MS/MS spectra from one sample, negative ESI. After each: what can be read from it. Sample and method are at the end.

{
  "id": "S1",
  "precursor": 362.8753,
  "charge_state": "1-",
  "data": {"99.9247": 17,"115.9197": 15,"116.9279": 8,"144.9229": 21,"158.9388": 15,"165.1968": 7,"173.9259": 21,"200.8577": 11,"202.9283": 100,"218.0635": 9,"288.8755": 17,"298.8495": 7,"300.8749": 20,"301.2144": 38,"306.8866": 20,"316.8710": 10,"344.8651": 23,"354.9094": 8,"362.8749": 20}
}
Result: Likely inorganic or metal-containing ion. Estimated probability 0.80. RT 16.2 min. Energy setting: 25.

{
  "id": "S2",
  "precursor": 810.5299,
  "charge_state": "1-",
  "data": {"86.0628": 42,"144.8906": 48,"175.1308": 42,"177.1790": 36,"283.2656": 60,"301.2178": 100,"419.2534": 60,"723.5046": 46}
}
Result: Tentative composition C44H77NO10P-. RT 16.2 min. Energy setting: 25.

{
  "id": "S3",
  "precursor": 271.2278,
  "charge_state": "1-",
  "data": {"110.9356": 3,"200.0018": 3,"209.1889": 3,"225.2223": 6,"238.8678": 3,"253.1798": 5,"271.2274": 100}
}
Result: Tentative composition C16H31O3-. RT 16.3 min. Energy setting: 25.

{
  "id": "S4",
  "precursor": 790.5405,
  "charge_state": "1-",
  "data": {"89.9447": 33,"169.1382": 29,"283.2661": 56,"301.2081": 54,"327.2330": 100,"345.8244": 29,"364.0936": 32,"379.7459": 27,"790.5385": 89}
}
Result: Composition C45H77NO8P-; not identified further. A better scan would help confirm this. RT 16.2 min. Energy setting: 25.

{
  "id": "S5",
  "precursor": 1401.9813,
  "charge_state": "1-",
  "data": {"78.9578": 18,"142.8820": 12,"152.9950": [44, "C3H6O5P-"],"168.0418": [14, "C8H8O4-•"],"255.2325": [100, "C16H31O2-"],"279.2336": [20, "C18H31O2-"],"281.2482": [23, "C18H33O2-"],"301.2277": 39,"310.6926": 14,"391.2252": [46, "C19H36O6P-"],"409.2356": [27, "C19H38O7P-"],"605.4769": 15,"625.8873": 12,"671.4638": 32,"673.4772": 33,"1401.9854": [66, "C77H143O17P2- (precursor)"]}
}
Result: Tentative composition C77H143O17P2-. A better scan would help confirm this. Estimated probability 0.71. RT 16.2 min. Energy setting: 25.

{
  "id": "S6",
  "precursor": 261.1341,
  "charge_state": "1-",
  "data": {"125.0962": [45, "C8H13O-"],"152.0476": 17,"187.0970": [100, "C9H15O4- loss of C3H6O2"],"228.7956": 16,"261.1340": [45, "C12H21O6- (precursor)"]}
}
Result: Tentative composition C12H21O6-. Estimated probability 0.85. The spectrum may be mixed. RT 16.2 min. Energy setting: 25.

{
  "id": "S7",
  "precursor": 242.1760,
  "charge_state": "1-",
  "data": {"143.0283": 4,"144.8956": 4,"153.0632": 4,"174.9547": 5,"181.1599": [5, "C12H21O- loss of CH3NO2"],"225.1494": [16, "C13H21O3- loss of NH3"],"242.1758": [100, "C13H24NO3- (precursor)"]}
}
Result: C13H24NO3-; most likely C13H25NO3 as [M-H]-. No structure assigned. A better scan would help confirm this. Estimated probability 0.91. RT 16.2 min. Energy setting: 25.

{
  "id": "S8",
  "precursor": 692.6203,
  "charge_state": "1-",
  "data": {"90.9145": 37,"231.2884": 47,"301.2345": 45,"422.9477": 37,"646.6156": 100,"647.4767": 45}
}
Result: Tentative composition C43H82NO5-. Much of the strong signal is not assigned to this ion. RT 16.2 min. Energy setting: 25.

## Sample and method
Sample origin: Mus musculus
Mass spectrometer: Thermo Q Exactive Plus Orbitrap
Time: 3 h NAC
Material: liver
Method: negative mode, reversed phase C18
Genotype: wild type
Treatment: 24 h fasting then N-acetylcysteine
Sample: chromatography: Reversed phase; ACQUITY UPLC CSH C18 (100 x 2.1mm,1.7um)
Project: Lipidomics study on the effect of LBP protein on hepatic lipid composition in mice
